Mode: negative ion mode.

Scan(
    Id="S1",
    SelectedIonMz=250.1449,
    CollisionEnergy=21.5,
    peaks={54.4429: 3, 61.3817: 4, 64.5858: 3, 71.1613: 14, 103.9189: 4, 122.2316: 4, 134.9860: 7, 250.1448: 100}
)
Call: Likely inorganic or metal-containing ion. A better scan would help confirm this. It comes off at 22.3 min.

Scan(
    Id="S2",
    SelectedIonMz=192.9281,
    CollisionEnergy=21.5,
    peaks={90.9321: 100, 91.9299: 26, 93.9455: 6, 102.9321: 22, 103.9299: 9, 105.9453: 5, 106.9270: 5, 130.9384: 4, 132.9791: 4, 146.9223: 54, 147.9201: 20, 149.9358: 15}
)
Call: Likely inorganic or metal-containing ion. It comes off at 22.3 min.

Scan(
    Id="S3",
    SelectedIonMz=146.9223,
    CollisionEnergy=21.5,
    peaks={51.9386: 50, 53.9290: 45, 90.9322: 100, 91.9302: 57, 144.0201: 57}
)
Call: Likely inorganic or metal-containing ion. It comes off at 22.3 min.

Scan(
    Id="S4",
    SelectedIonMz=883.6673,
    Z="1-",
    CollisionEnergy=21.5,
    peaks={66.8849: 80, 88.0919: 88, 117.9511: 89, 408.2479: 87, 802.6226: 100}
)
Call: Tentative composition C54H91O9-. A better scan would help confirm this. Some main peaks are unassigned, so the spectrum may be mixed. It comes off at 22.4 min.

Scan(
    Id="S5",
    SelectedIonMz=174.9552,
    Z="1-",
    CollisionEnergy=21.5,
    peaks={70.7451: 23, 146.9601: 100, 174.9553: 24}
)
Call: Likely inorganic or metal-containing ion. A better scan would help confirm this. It comes off at 22.4 min.

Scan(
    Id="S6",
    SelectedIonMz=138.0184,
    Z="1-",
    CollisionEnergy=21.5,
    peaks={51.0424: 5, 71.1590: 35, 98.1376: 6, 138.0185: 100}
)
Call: Likely inorganic or metal-containing ion. A better scan would help confirm this. It comes off at 22.4 min.

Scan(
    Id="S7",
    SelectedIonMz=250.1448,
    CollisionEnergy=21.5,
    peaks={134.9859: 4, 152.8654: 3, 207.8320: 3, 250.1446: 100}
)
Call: Likely inorganic or metal-containing ion. A better scan would help confirm this. It comes off at 22.5 min.

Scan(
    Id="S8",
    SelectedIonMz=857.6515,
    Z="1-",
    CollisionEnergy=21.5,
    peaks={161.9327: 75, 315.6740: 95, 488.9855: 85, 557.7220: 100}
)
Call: Tentative composition C52H89O9-. A better scan would help confirm this. Some main peaks are unassigned, so the spectrum may be mixed. It comes off at 22.6 min.

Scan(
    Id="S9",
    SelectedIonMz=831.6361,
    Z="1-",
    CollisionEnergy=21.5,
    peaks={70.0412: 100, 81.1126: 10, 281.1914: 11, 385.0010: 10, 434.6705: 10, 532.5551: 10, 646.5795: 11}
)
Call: Tentative composition C50H87O9-. A better scan would help confirm this. It comes off at 22.6 min.

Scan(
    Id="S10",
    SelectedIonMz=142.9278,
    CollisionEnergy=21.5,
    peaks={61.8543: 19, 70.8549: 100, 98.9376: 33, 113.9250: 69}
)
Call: Likely inorganic or metal-containing ion. A better scan would help confirm this. It comes off at 22.6 min.

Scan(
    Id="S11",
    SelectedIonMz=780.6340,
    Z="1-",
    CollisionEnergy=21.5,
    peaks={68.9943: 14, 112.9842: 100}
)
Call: Tentative composition C44H87NNaO8-. This ion alone may not settle the call. It comes off at 22.6 min.

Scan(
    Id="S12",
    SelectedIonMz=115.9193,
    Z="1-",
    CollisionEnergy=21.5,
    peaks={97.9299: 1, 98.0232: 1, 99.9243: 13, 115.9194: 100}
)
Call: Likely inorganic or metal-containing ion. It comes off at 22.6 min.

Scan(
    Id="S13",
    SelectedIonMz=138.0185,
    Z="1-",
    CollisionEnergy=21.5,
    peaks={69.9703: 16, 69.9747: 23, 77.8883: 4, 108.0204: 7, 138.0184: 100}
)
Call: Likely inorganic or metal-containing ion. A better scan would help confirm this. It comes off at 22.6 min.

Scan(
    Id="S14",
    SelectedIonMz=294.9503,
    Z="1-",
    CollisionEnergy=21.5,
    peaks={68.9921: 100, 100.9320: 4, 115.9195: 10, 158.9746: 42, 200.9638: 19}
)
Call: Likely inorganic or metal-containing ion. It comes off at 22.6 min.

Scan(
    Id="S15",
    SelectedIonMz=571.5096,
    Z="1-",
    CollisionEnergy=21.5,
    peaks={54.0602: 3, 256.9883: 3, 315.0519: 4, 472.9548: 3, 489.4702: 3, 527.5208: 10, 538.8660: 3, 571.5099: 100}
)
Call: Tentative composition C38H67O3-. A better scan would help confirm this. It comes off at 22.6 min.

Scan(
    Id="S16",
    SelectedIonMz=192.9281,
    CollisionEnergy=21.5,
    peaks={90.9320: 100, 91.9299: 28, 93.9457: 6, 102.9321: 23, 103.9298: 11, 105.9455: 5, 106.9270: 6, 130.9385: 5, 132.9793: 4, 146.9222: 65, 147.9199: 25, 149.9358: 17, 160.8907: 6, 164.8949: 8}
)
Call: Likely inorganic or metal-containing ion. It comes off at 22.7 min.

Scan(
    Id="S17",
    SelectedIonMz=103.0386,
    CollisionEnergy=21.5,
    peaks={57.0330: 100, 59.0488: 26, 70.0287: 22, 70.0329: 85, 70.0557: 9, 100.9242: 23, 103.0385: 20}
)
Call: Losses from the precursor: CO2 to 59.0488, CH2O2 to 57.0330. It comes off at 22.7 min.

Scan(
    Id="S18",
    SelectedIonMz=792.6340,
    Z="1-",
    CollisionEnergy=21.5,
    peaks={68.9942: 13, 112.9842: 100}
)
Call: Tentative composition C45H87NNaO8-. This ion alone may not settle the call. It comes off at 22.7 min.

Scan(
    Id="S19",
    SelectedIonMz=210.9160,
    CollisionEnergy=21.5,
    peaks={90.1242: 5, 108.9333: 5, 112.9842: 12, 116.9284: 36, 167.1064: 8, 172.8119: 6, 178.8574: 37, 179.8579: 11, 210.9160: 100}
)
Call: Likely inorganic or metal-containing ion. It comes off at 22.7 min.

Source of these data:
Organism or sample type: Solanum lycopersicum
Instrument: Thermo Q Exactive Plus Orbitrap
Treatment: hypoxia (48 h waterlogging)
Extract: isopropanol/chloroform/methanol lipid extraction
Strain: Moneymaker
Method: C30 reversed phase, negative mode
Material: roots
Dataset: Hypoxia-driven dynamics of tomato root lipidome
